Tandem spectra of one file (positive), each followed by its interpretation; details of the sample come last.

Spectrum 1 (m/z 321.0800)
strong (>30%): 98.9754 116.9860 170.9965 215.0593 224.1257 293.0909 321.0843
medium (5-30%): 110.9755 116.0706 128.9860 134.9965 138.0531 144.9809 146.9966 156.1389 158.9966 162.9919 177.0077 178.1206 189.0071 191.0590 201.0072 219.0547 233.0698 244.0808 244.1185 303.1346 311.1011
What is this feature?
By mass alone: 116.0706 C5H10NO2+. No confident formula. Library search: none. It comes off at 5.0 min.

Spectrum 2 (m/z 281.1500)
strong (>30%): 263.1389 [C14H19N2O3+ loss of H2O] 281.1494 [C14H21N2O4+ precursor]
medium (5-30%): 151.0868 [C8H11N2O+] 211.1079 [C10H15N2O3+ loss of C4H6O] 249.0842
weak (<5%): 86.0968 104.9924 111.0552 [C5H7N2O+] 136.0760 [C8H10NO+] 147.0031 147.0918 [C9H11N2+] 165.1018 [C9H13N2O+] 169.0972 [C8H13N2O2+] 174.7923 181.0969 [C9H13N2O2+] 189.0144 193.0964 [C10H13N2O2+ loss of C4H8O2] 221.1283 223.1085 225.0354 233.1280 [C13H17N2O2+ loss of CH4O2] 235.1433 [C13H19N2O2+ loss of CH2O2] 240.0882 248.9798 263.1011 263.1062
Identity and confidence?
C14H21N2O4+; most likely C14H20N2O4 as [M+H]+. No structure assigned. Estimated probability 0.83. It comes off at 5.0 min.

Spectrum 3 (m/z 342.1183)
strong (>30%): 97.0285 [C5H5O2+] 180.1017 [C10H14NO2+] 306.1336 324.1445 342.1189 [C15H20NO8+ precursor]
medium (5-30%): 81.0337 [C5H5O+] 100.0757 [C5H10NO+] 120.0809 [C8H10N+] 130.0497 [C5H8NO3+] 132.0811 [C9H10N+] 144.0810 [C10H10N+] 152.0709 [C8H10NO2+] 180.0656 [C9H10NO3+] 198.0763 [C9H12NO4+] 199.1442 200.0927 [C9H14NO4+] 210.0761 [C10H12NO4+] 228.0862 [C10H14NO5+] 246.0946 252.0853 258.1127 264.1229 [C14H18NO4+ loss of CH2O4] 324.1101
weak (<5%): 86.0967 [C5H12N+] 121.0649 [C8H9O+] 154.0866 [C8H12NO2+] 192.1018 [C11H14NO2+] 296.1129 [C14H18NO6+ loss of CH2O2]
What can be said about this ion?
Best ion formula, uncertain: C15H20NO8+. Estimated probability 0.78. It comes off at 4.9 min.

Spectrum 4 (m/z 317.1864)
strong (>30%): 105.0700 [C8H9+] 317.1859 [C18H25N2O3+ precursor]
medium (5-30%): 156.1019 [C8H14NO2+] 229.0590 299.0998
weak (<5%): 227.1543 [C15H19N2+ loss of C3H6O3]
What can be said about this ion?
Best ion formula, uncertain: C18H25N2O3+. Estimated probability 0.61. It comes off at 5.1 min.

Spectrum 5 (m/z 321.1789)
strong (>30%): 224.1260 [C10H19NNaO3+ loss of C5H7NO] 321.1789 [C15H26N2NaO4+ precursor]
medium (5-30%): 98.9753 111.0443 [C6H7O2+] 116.9860 128.9858 138.0522 [C5H9NNaO2+] 156.1383 [C9H18NO+] 158.9965 170.9961 178.1205 [C9H17NNaO+] 189.0070 215.0589 233.0699 244.1178 293.0926 311.1008
weak (<5%): 116.0707 [C5H10NO2+] 134.9962 146.9967 152.0569 161.0126 162.9916 177.0069 191.0594 206.0795 [C9H13NNaO3+] 211.1084 244.0809
What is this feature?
Best ion formula, uncertain: C15H26N2NaO4+. Class: Carboxylic acids and derivatives. Estimated probability 0.82. It comes off at 5.0 min.

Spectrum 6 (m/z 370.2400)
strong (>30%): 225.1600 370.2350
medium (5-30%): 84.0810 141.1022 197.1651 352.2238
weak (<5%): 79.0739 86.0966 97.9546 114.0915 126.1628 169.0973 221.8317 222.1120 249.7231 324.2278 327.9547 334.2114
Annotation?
By mass alone: 86.0966 C5H12N+, 84.0810 C5H10N+. Often a marker: 84.0810 (lysine or pipecolate immonium); isomers are possible. No confident formula. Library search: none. It comes off at 5.3 min.

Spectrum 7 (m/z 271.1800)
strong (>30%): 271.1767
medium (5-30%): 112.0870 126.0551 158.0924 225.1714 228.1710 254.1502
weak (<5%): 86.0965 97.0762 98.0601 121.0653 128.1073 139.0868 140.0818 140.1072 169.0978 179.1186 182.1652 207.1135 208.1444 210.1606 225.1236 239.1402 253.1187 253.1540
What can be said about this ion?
By mass alone: 97.0762 C5H9N2+, 86.0965 C5H12N+. No confident formula. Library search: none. It comes off at 5.0 min.

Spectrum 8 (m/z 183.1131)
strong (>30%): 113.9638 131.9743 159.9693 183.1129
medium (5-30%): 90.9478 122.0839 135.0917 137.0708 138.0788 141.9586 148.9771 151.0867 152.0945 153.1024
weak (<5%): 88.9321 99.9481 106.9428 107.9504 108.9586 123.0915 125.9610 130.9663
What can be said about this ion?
Best ion formula, uncertain: C9H15N2O2+. The call may need more than this one scan. Much of the strong signal is not assigned to this ion. It comes off at 5.1 min.

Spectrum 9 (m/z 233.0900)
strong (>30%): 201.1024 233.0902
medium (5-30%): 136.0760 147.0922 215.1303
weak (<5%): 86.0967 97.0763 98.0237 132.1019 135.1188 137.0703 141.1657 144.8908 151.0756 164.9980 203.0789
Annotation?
The ion is C10H14N2NaO3+. This ion alone may not settle the call. It comes off at 5.2 min.

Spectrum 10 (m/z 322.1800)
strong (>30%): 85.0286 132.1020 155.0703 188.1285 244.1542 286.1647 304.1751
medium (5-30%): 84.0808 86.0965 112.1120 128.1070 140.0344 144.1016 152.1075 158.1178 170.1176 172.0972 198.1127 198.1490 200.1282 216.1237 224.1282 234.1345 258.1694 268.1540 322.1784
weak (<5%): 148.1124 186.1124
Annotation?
By mass alone: 172.0972 C8H14NO3+, 158.1178 C8H16NO2+, 152.1075 C9H14NO+, 112.1120 C7H14N+, 86.0965 C5H12N+, 85.0286 C4H5O2+, 84.0808 C5H10N+. Often a marker: 86.0965 (leucine or isoleucine immonium); isomers are possible. No confident formula. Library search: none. It comes off at 5.1 min.

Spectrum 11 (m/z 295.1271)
strong (>30%): 295.1266 [C12H20N2NaO5+ precursor]
medium (5-30%): 157.0473 [C5H10NaO4+] 177.1024 [C10H13N2O+] 189.0633 [C8H10N2NaO2+] 191.0788 [C8H12N2NaO2+] 263.1006 [C11H16N2NaO4+ loss of CH4O] 277.1190
weak (<5%): 86.0961 [C5H12N+] 102.0555 [C4H8NO2+] 111.0917 [C6H11N2+] 116.0623 120.0810 [C8H10N+] 125.0208 [C4H6NaO3+] 127.0373 [C4H8NaO3+] 136.0753 [C8H10NO+] 139.0857 149.1068 [C9H13N2+] 157.1344 [C8H17N2O+] 161.1077 [C10H13N2+] 163.1229 [C10H15N2+] 182.0790 [C7H13NNaO3+] 193.0980 [C10H13N2O2+] 195.1131 [C10H15N2O2+] 231.1141 235.1455 249.1325 260.0917 277.1528
What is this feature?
Best ion formula, uncertain: C12H20N2NaO5+. Estimated probability 0.57. It comes off at 5.0 min.

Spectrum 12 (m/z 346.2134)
strong (>30%): 259.1441 [C15H19N2O2+ loss of C4H9NO] 346.2130 [C19H28N3O3+ precursor]
medium (5-30%): 84.0811 [C5H10N+] 91.0543 [C7H7+] 120.0808 [C8H10N+] 175.0868 [C10H11N2O+] 203.0814 [C11H11N2O2+] 231.1496 [C14H19N2O+] 328.2022 [C19H26N3O2+ loss of H2O]
weak (<5%): 82.0654 [C5H8N+] 86.0965 88.0759 [C4H10NO+] 112.0760 [C6H10NO+] 130.0650 [C9H8N+] 144.0806 157.0762 186.1278 [C13H16N+] 214.1234 229.1335 [C14H17N2O+]
Annotation?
C19H28N3O3+; most likely C19H27N3O3 as [M+H]+. No structure assigned. Estimated probability 0.81. It comes off at 5.1 min.

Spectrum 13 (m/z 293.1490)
strong (>30%): 100.0758 [C5H10NO+] 293.1494 [C15H21N2O4+ precursor]
medium (5-30%): 120.0808 [C8H10N+] 166.0865 [C9H12NO2+] 183.1138 [C9H15N2O2+]
weak (<5%): 82.0652 [C5H8N+] 111.0441 247.1445 [C14H19N2O2+ loss of CH2O2] 275.1399 [C15H19N2O3+ loss of H2O]
Annotation?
[M+H]+ of C15H20N2O4; a weak lead is 2-[(4-aminooxane-4-carbonyl)amino]-3-phenylpropanoic acid, NC1(C(=O)NC(Cc2ccccc2)C(=O)O)CCOCC1 or something close to it. Class: Carboxylic acids and derivatives. Estimated probability 0.64. It comes off at 5.3 min.
Ranked candidates for C15H20N2O4 [M+H]+: 0.64 2-[(4-aminooxane-4-carbonyl)amino]-3-phenylpropanoic acid, NC1(C(=O)NC(Cc2ccccc2)C(=O)O)CCOCC1; 0.36 not listed

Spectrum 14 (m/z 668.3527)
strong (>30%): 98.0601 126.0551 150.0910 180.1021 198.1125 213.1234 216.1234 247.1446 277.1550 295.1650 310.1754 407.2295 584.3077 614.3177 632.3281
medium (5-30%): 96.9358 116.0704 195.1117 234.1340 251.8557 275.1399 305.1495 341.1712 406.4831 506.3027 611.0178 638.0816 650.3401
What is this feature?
Mass differences fit H2O to 650.3401. By mass alone: 116.0704 C5H10NO2+. No confident formula. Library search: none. It comes off at 5.3 min.

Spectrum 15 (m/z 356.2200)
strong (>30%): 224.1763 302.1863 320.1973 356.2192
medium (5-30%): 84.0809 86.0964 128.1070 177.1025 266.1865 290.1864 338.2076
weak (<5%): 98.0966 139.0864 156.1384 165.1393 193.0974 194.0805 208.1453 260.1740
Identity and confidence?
By mass alone: 86.0964 C5H12N+, 84.0809 C5H10N+. Ranked ion formulas (unconfirmed): C17H30N3O5+ (96% of fragment height). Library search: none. It comes off at 4.9 min.

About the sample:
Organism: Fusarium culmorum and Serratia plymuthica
Acquired on: Q-Exactive
Preparation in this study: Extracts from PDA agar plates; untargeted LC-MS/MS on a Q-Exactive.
Treatment: co-culture interaction zone
Medium: PDA agar
Project: Fusarium - Serratia Interaction
